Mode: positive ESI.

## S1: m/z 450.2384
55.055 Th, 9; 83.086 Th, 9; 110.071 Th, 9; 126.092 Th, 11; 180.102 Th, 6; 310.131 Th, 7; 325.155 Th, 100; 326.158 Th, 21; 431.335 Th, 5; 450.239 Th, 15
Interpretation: Candidate ion formulas, none certain: C26H32N3O4+ (78% of fragment height). If right, neutral C26H31N3O4, [M+H]+. If C26H32N3O4+: peaks explained: 325.155 C19H21N2O3+, 180.102 C10H14NO2+, 126.092 C7H12NO+, 110.071 C5H8N3+, 83.086 C6H11+, 55.055 C4H7+. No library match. It comes off at 210 s.

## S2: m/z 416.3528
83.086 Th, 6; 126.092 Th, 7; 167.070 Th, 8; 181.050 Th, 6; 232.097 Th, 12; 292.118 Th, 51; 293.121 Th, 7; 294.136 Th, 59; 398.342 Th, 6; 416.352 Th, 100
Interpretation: Best ion formula, uncertain: C27H46NO2+. Some main peaks are unassigned, so the spectrum may be mixed. It comes off at 214 s.

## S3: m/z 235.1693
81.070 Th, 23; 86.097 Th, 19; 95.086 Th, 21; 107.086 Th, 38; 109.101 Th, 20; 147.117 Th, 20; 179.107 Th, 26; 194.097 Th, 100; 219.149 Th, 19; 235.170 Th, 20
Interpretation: Mass differences fit C4H8 to 179.107. By mass alone: 147.117 C11H15+, 109.101 C8H13+, 107.086 C8H11+, 95.086 C7H11+, 86.097 C5H12N+, 81.070 C6H9+. Often a marker: 86.097 (leucine or isoleucine immonium); isomers are possible. No confident formula. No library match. It comes off at 218 s.

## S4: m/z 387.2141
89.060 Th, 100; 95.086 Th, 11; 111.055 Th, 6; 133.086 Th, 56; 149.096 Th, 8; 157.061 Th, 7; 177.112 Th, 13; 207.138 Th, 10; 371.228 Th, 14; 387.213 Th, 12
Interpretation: Best ion formula, uncertain: C16H36O8P+. The call may need more than this one scan. It comes off at 141 s.
Peak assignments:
  89.060 = C4H9O2+
  95.086 = C7H11+
  133.086 = C6H13O3+
  149.096 = C10H13O+
  177.112 = C8H17O4+
  207.138 = C13H19O2+ loss of C3H17O6P
  387.213 = C16H36O8P+ (precursor)

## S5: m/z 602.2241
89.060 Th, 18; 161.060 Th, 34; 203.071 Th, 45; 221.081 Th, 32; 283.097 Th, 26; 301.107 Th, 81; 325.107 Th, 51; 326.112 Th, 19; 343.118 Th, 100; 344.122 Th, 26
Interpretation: Likely formula C30H32O12 ([M+NH4]+, ion C30H36NO12+). It comes off at 217 s.
Peak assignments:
  89.060 = C4H9O2+
  161.060 = C10H9O2+
  203.071 = C12H11O3+
  221.081 = C12H13O4+
  283.097 = C17H15O4+
  301.107 = C17H17O5+
  325.107 = C19H17O5+
  343.118 = C19H19O6+

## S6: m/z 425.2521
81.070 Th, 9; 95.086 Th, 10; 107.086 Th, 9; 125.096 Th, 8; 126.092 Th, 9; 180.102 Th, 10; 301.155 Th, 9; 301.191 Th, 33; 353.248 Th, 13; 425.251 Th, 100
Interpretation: By mass alone: 126.092 C7H12NO+, 125.096 C8H13O+, 107.086 C8H11+, 95.086 C7H11+, 81.070 C6H9+. No confident formula. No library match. It comes off at 219 s.

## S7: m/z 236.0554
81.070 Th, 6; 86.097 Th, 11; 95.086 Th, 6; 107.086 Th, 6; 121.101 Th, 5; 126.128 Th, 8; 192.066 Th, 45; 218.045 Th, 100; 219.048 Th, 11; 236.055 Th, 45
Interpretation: Best ion formula, uncertain: C11H10NO5+. It comes off at 208 s.
Chance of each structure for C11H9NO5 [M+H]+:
  18% 4-[[(Z)-3-carboxyprop-2-enoyl]amino]benzoic acid, O=C(O)C=CC(=O)Nc1ccc(C(=O)O)cc1
  82% not listed
Peak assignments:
  192.066 = C10H10NO3+ loss of CO2
  218.045 = C11H8NO4+ loss of H2O
  236.055 = C11H10NO5+ (precursor)

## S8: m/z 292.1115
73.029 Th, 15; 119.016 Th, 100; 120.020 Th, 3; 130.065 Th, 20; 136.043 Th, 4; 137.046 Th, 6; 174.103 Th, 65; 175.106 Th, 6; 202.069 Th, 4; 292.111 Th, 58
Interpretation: Likely formula C14H17N3O2S ([M+H]+, ion C14H18N3O2S+). It comes off at 159 s.
Peak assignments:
  73.029 = C3H5O2+
  119.016 = C4H7O2S+ loss of C10H11N3
  130.065 = C9H8N+ loss of C5H10N2O2S
  174.103 = C10H12N3+ loss of C4H6O2S
  292.111 = C14H18N3O2S+ (precursor)
